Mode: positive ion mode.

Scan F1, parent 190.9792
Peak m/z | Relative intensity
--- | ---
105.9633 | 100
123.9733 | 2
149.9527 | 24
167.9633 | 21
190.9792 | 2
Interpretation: Reads as inorganic or metal-containing ion. Retention time: 1.6 min.

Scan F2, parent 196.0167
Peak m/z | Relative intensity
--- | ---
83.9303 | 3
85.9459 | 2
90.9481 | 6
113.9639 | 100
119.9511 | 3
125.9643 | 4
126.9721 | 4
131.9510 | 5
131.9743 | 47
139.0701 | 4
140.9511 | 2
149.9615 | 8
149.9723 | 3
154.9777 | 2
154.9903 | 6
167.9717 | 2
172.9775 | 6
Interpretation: Reads as inorganic or metal-containing ion. Retention time: 1.7 min.

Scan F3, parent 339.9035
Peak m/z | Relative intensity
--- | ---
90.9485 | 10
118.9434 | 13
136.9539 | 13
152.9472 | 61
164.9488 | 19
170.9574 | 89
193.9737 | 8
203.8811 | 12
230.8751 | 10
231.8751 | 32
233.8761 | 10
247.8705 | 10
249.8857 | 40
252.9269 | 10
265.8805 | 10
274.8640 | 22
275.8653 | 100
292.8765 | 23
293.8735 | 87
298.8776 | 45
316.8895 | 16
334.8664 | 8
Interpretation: Reads as inorganic or metal-containing ion. Retention time: 1.6 min.

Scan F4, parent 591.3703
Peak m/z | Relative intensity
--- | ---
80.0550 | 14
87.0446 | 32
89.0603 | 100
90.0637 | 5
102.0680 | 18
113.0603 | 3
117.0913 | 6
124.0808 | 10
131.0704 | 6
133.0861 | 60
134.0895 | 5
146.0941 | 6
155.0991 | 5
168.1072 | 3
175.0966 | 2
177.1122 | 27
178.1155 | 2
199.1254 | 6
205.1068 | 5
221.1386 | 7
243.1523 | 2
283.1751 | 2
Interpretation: No annotation. Retention time: 1.6 min.

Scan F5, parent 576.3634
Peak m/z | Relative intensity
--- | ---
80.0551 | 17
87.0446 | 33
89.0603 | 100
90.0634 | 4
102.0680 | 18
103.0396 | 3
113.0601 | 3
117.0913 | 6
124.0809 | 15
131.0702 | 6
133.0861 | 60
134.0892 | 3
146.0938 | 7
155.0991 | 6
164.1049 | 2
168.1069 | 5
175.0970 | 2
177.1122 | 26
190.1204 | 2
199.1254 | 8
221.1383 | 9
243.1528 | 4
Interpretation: Ion formula probably C29H55NO8P+. The call may need more than this one scan. Retention time: 1.6 min.
Annotated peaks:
- 87.0446 C4H7O2+
- 117.0913 C6H13O2+
- 131.0702 C6H11O3+

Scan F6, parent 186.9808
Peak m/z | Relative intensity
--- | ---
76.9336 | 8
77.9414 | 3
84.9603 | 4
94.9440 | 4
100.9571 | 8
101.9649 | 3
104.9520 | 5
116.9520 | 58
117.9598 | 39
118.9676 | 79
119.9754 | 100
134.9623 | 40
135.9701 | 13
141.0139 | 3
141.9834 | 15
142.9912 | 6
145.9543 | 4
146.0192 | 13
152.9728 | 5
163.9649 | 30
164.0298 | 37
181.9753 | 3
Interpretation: Reads as inorganic or metal-containing ion. Retention time: 1.6 min.

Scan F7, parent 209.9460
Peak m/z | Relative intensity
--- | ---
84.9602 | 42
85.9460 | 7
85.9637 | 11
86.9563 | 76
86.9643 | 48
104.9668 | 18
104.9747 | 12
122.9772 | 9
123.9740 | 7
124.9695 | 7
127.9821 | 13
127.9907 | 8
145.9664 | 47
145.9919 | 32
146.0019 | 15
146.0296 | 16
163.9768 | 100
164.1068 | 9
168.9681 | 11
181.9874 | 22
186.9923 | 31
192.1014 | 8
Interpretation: Reads as inorganic or metal-containing ion. Retention time: 1.7 min.

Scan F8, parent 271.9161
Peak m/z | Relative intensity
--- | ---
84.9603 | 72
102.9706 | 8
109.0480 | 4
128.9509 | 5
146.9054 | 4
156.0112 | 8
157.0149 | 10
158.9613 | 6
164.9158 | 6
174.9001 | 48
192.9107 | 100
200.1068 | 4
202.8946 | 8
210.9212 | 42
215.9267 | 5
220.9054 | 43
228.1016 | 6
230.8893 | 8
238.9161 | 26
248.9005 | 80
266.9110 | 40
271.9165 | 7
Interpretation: Reads as inorganic or metal-containing ion. Retention time: 1.5 min.

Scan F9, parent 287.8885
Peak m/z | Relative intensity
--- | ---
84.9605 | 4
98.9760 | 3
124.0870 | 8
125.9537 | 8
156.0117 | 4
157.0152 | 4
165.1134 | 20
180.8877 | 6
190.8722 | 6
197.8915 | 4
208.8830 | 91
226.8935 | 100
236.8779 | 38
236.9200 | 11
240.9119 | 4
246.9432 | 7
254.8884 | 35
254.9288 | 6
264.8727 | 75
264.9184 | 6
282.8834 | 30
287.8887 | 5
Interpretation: Reads as inorganic or metal-containing ion. Retention time: 1.6 min.

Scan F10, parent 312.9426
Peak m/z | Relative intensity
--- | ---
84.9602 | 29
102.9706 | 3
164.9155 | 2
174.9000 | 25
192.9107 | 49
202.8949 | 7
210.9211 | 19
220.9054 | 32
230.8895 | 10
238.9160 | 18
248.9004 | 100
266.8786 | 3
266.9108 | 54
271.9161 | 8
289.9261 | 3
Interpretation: Reads as inorganic or metal-containing ion. Retention time: 1.5 min.

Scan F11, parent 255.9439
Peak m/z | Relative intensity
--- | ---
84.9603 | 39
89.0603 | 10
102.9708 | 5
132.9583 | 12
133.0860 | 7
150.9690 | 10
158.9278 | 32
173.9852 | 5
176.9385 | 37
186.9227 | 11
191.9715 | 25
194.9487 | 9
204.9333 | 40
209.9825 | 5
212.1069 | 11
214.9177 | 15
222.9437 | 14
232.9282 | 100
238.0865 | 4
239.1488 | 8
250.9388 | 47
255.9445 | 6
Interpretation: Reads as inorganic or metal-containing ion. Retention time: 1.6 min.

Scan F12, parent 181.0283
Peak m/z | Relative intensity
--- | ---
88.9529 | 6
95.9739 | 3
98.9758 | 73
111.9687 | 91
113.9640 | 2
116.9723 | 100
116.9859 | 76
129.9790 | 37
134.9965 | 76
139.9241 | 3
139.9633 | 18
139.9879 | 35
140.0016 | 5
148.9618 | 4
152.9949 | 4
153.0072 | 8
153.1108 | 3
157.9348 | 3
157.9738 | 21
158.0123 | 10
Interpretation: Reads as inorganic or metal-containing ion. Retention time: 1.6 min.

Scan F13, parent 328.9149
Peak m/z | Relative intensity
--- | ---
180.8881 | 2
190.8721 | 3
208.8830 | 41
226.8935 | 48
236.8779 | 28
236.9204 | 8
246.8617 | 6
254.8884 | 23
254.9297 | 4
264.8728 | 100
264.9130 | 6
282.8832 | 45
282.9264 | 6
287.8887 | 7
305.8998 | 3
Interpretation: Reads as inorganic or metal-containing ion. Retention time: 1.6 min.

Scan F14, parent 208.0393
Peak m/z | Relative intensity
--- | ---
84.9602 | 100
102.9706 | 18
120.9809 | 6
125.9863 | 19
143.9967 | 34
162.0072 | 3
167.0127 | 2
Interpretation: Reads as calcium adduct ion (CaC7H10N3O2+). Retention time: 1.6 min.

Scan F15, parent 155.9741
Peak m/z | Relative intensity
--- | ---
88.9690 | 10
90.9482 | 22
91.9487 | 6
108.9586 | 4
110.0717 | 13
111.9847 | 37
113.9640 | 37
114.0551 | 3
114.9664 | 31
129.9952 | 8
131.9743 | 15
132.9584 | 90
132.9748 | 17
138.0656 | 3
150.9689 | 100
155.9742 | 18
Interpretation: Reads as inorganic or metal-containing ion. Retention time: 1.6 min.

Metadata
Acquired on: Q Exactive
Preparation in this study: PPL solid-phase extracts of seawater, native spray infusion with iron addition, Q Exactive mass spectrometer.
Sample metadata: run type: pooled QC; method: native spray with iron addition, Q Exactive
Dataset: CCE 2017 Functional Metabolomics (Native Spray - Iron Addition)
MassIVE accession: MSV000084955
